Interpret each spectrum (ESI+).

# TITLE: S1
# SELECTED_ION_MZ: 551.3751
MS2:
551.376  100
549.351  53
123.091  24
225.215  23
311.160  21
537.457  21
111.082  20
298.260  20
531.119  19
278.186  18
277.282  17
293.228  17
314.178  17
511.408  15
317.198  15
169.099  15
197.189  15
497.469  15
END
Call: Small ions: 123.091 C7H11N2+. No confident formula. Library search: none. Eluted at 8.7 min.

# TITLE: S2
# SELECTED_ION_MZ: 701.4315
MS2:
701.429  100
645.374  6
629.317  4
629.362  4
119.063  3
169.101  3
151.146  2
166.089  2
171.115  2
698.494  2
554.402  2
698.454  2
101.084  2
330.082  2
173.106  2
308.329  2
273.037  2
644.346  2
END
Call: Ion formula probably C42H63NaO5P+. Another ion of the same compound would help confirm this. Eluted at 9.0 min.

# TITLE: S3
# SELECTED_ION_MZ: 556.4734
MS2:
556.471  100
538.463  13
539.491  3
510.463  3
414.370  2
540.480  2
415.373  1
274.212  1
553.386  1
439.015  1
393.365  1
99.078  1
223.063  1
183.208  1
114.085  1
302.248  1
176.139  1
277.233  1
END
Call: Ion formula probably C36H62NO3+. Eluted at 9.6 min.
Assigned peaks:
- m/z 556.471 C36H62NO3+ precursor
- m/z 538.463 C36H60NO2+ loss of H2O
- m/z 414.370 C28H48NO+
- m/z 302.248 C20H32NO+

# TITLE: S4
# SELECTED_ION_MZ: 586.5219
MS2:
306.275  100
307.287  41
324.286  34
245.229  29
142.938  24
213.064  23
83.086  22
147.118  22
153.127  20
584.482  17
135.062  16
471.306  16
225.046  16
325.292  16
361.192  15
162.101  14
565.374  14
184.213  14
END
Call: Ion formula probably C38H68NO3+. A better scan would help confirm this. Some main peaks are unassigned, so the spectrum may be mixed. Eluted at 9.6 min.

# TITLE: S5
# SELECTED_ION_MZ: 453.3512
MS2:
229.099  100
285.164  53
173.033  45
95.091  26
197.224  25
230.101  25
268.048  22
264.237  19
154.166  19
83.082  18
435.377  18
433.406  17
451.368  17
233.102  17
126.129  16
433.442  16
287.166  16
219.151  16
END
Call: Small ions: 126.129 C8H16N+. No confident formula. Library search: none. Eluted at 8.8 min.

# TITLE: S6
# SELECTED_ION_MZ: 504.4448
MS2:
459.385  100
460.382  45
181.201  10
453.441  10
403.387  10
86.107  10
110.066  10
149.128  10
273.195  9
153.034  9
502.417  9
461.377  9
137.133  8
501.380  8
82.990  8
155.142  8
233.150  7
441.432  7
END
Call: Precursor loses C2H7N to 459.385. Small ions: 137.133 C10H17+. No confident formula. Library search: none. Eluted at 9.0 min.

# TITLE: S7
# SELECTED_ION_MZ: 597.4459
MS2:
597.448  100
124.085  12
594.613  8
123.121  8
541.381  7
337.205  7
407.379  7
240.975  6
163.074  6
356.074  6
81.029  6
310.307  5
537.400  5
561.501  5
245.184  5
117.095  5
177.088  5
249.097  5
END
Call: Precursor loses C4H8 to 541.381. No confident formula. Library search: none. Eluted at 8.9 min.

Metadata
Sample origin: Homo sapiens
Acquired on: maXis
Sample: material: saliva; dentition stage: Mixed; clinical group: healthy, caries free; method: C18 reverse phase, ESI positive, maXis; extract: methanol-water (4:1)
Dataset: Children Saliva
Tags: Saliva Childhood Caries Health
